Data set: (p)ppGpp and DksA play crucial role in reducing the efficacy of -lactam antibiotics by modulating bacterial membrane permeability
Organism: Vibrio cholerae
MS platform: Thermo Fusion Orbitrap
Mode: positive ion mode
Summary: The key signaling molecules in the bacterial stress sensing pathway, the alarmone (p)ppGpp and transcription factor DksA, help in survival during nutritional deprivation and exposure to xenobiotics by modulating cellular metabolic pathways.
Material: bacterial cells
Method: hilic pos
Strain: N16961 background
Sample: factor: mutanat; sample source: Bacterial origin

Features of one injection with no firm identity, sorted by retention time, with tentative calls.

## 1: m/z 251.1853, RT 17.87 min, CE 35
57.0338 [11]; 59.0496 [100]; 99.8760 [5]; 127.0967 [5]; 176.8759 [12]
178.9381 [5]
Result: Fragment formulas: 59.0496 C3H7O+, 57.0338 C3H5O+. Tentatively Tetrapropylene glycol, CC(O)COC(C)COC(C)COC(C)CO (C12H26O5, [M+H]+). Class: Organooxygen compounds. (p = 0.53).
Possible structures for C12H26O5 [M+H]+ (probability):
  Tetrapropylene glycol, CC(O)COC(C)COC(C)COC(C)CO: 53%
  CC(O)COC(C)COCC(C)OCC(C)O: 6%
  1-[2-[2-(2-hydroxypropoxy)propoxy]propoxy]propan-2-ol, CC(O)COCC(C)OCC(C)OCC(C)O: 5%
  CC(O)COCC(C)OC(C)COCC(C)O: 5%
  3-[3-[3-(3-hydroxypropoxy)propoxy]propoxy]propan-1-ol, OCCCOCCCOCCCOCCCO: 5%
  other: 26%

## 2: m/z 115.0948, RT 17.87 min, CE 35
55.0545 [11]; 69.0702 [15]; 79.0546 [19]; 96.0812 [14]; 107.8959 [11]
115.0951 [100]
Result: Tentatively Caprolactam, OC1=NCCCCC1 (C6H11NO, [M+H]+). What was isolated is the M+1 isotope of that ion. (p = 0.68) The spectrum may be mixed.

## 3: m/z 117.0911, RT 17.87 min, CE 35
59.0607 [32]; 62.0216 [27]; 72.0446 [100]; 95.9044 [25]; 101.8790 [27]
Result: Ion C6H13O2+, likely [M+H]+ of C6H12O2; structure open. Some main peaks are unassigned, so the spectrum may be mixed.
